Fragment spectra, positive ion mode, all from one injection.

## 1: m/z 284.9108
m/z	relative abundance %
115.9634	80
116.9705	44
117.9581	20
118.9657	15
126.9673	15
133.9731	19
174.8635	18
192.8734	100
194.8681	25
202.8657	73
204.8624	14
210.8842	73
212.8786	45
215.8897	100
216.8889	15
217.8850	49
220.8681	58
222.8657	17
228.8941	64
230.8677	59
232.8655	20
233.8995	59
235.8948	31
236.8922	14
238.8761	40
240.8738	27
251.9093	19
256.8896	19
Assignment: Reads as inorganic or metal-containing ion. Eluted at 654 s.

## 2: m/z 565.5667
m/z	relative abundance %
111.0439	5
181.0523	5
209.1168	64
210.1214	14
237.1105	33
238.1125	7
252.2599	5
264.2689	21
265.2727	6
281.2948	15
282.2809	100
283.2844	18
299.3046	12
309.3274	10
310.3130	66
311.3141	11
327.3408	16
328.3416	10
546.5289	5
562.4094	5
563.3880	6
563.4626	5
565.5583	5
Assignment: The ion is C36H73N2O2+. A better scan would help confirm this. Eluted at 656 s.

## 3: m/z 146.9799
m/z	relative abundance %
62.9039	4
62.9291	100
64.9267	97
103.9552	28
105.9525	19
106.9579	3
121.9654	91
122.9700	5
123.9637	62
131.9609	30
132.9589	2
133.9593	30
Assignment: Reads as inorganic or metal-containing ion. Eluted at 668 s.

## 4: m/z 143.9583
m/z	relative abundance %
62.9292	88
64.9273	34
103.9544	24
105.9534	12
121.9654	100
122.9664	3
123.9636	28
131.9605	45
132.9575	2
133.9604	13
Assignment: Reads as inorganic or metal-containing ion. Eluted at 669 s.

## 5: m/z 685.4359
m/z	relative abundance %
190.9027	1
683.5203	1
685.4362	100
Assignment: Reads as siloxane background ion. A better scan would help confirm this. Eluted at 670 s.

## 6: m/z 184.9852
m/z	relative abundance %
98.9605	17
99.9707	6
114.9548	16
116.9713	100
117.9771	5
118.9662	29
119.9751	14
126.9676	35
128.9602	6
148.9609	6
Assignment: Reads as inorganic or metal-containing ion. Eluted at 679 s.

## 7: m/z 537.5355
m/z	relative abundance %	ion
281.2953	17	C18H37N2+
282.2794	100	C18H36NO+
283.2831	20
284.2854	2
299.3056	21	C18H39N2O+
300.3094	5
537.5343	4	C34H69N2O2+ precursor
Assignment: Tentatively N-[2-(hexadecanoylamino)ethyl]hexadecanamide, CCCCCCCCCCCCCCCC(=O)NCCNC(=O)CCCCCCCCCCCCCCC or a related isomer (C34H68N2O2, [M+H]+). Likely class: Fatty Acyls. Eluted at 685 s.
Ranked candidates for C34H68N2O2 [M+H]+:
- N-[2-(hexadecanoylamino)ethyl]hexadecanamide, CCCCCCCCCCCCCCCC(=O)NCCNC(=O)CCCCCCCCCCCCCCC, p=0.68
- other, p=0.32

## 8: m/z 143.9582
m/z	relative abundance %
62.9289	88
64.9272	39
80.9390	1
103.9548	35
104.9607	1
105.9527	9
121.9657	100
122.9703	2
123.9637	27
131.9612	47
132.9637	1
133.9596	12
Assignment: Reads as inorganic or metal-containing ion. Eluted at 700 s.

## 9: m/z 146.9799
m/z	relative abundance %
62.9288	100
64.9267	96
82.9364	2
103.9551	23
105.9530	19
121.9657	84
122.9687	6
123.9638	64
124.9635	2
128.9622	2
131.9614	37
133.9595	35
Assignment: Reads as inorganic or metal-containing ion. Eluted at 701 s.

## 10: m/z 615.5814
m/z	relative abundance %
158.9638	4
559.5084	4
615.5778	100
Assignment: Reads as inorganic or metal-containing ion. A better scan would help confirm this. Eluted at 703 s.

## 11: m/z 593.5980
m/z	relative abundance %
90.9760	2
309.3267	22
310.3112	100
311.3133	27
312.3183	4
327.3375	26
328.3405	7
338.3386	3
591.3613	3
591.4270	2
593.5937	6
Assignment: The ion is C38H77N2O2+. Eluted at 708 s.

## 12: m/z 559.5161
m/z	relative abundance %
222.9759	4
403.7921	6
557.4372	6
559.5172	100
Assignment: Reads as inorganic or metal-containing ion. A better scan would help confirm this. Eluted at 714 s.

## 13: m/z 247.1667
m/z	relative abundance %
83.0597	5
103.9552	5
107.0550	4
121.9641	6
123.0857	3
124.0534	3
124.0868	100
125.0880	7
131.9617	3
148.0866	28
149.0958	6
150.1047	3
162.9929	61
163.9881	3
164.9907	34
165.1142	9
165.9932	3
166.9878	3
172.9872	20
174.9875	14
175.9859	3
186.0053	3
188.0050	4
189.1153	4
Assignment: Best ion formula, uncertain: C12H19N6+. Some main peaks are unassigned, so the spectrum may be mixed. Eluted at 727 s.

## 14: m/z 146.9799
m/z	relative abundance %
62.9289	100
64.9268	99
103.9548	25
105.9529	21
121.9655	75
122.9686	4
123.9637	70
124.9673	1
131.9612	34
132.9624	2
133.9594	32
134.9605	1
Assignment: Reads as inorganic or metal-containing ion. Eluted at 727 s.

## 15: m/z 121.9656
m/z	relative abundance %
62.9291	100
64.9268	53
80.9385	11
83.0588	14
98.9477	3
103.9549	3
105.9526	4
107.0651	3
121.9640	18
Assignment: Reads as inorganic or metal-containing ion. Eluted at 728 s.

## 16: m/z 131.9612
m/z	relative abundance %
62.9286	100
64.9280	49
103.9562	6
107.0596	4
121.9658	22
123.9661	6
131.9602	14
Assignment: Reads as inorganic or metal-containing ion. Eluted at 728 s.

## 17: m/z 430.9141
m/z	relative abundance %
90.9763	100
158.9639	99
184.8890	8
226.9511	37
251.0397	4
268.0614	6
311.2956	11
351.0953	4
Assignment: Reads as salt cluster ion (C6H6O12Na7+). Eluted at 728 s.

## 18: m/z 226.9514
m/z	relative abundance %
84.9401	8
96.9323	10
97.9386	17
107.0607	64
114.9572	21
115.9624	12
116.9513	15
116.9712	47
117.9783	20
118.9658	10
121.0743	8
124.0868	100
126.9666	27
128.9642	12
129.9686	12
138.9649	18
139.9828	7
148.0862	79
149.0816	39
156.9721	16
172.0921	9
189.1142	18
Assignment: Reads as inorganic or metal-containing ion. A better scan would help confirm this. Eluted at 729 s.

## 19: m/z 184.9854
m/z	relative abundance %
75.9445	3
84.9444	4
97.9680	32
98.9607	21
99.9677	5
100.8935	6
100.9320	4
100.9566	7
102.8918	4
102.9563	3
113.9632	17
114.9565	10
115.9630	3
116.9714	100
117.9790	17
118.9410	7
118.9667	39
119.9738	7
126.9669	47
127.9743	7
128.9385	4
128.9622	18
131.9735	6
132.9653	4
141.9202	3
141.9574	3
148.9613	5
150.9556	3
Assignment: Reads as inorganic or metal-containing ion. Eluted at 733 s.

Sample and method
Sample origin: Acinonyx jubatus
Instrument: maXis
Preparation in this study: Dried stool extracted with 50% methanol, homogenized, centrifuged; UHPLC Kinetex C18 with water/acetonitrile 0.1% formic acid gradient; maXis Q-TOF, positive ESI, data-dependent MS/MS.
Study design: Fecal metabolomics of captive cheetahs, some with cheetah liver necrosis syndrome, during a diet change, plus diet and environmental samples.
Run details: time: day 18 of diet change; health: healthy; material: feces
Title: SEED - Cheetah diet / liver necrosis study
Tags: cheetah, liver, diet, food, fecal
Repository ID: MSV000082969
